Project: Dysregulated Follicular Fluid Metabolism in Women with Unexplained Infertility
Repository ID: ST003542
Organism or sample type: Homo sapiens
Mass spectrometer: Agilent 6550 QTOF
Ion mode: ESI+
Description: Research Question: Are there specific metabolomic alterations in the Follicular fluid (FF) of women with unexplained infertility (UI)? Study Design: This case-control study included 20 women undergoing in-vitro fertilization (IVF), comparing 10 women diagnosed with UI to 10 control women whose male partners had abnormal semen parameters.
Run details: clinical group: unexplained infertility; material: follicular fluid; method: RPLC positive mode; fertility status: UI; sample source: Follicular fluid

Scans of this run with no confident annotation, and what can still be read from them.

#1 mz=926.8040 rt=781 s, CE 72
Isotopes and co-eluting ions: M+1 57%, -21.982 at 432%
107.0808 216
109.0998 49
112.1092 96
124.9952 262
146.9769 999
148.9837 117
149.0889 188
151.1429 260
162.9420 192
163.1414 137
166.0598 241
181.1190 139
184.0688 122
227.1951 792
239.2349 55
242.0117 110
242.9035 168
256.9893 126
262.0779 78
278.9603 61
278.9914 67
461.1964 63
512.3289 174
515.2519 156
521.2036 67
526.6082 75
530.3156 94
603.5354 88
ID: Tentative composition C59H108NO6+. A better scan would help confirm this. Some main peaks are unassigned, so the spectrum may be mixed.

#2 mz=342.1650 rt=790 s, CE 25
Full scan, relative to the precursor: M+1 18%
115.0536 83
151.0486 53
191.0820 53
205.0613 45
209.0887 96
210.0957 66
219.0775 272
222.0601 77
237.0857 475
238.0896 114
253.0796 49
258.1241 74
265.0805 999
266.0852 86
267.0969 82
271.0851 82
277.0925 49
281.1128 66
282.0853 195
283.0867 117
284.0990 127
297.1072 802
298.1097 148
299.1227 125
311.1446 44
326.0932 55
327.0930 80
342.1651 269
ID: Precursor loses C2H7N to 297.1072. Candidate ion formulas, none certain: C13H29NO7P+, score 0.63. Top candidate: [M+H]+ of C13H28NO7P. Under C13H29NO7P+: main product ions: 299.1227 C11H24O7P+, 297.1072 C11H22O7P+, 281.1128 C11H22O6P+, 267.0969 C10H20O6P+, 265.0805 C10H18O6P+, 258.1241 C12H21NO3P+, 237.0857 C9H18O5P+, 191.0820 C8H16O3P+, 115.0536 C9H7+. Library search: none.

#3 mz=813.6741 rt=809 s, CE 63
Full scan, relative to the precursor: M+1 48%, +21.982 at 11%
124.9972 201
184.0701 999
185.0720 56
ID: Composition C47H94N2O6P+; not identified further. A better scan would help confirm this.

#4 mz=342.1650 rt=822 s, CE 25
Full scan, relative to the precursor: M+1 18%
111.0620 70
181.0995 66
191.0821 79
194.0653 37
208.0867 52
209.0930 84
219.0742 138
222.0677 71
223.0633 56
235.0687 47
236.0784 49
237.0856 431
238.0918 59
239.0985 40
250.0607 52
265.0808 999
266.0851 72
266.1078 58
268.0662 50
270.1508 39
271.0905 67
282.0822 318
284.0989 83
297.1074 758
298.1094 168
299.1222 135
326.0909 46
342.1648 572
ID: Precursor loses C2H7N to 297.1074. Candidate ion formulas, none certain: C13H29NO7P+, score 0.36. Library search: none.

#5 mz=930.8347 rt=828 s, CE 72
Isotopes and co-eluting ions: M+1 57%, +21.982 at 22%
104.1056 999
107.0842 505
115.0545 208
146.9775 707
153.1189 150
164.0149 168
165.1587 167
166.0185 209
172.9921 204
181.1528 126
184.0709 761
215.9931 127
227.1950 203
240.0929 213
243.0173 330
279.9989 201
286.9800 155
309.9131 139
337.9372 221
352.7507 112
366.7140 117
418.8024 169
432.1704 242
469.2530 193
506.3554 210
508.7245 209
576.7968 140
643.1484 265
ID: By mass alone: 107.0842 C8H11+, 104.1056 C5H14NO+. Possible markers: 104.1056 (choline). No formula scored well. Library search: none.

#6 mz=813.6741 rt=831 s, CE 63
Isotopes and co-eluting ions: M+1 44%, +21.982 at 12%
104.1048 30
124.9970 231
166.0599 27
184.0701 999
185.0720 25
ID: Composition C47H94N2O6P+; not identified further. A better scan would help confirm this.

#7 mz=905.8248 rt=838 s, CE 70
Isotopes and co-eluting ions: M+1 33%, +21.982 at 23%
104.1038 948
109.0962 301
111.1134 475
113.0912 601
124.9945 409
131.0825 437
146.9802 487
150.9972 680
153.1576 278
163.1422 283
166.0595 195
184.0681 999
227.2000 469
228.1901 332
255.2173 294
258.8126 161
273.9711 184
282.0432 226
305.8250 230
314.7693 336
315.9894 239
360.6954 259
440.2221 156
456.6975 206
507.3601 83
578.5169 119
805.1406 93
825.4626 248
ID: Tentative composition C57H110NO6+. What was isolated is the M+1 isotope of that ion.

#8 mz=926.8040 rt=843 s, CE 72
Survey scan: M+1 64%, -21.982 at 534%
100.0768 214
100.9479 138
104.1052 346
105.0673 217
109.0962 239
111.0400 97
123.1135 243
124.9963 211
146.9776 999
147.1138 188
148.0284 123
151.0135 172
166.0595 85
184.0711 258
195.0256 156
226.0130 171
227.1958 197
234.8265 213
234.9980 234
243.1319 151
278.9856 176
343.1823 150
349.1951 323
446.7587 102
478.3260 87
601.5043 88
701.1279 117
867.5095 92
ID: Tentative composition C59H108NO6+. A better scan would help confirm this. Some main peaks are unassigned, so the spectrum may be mixed.
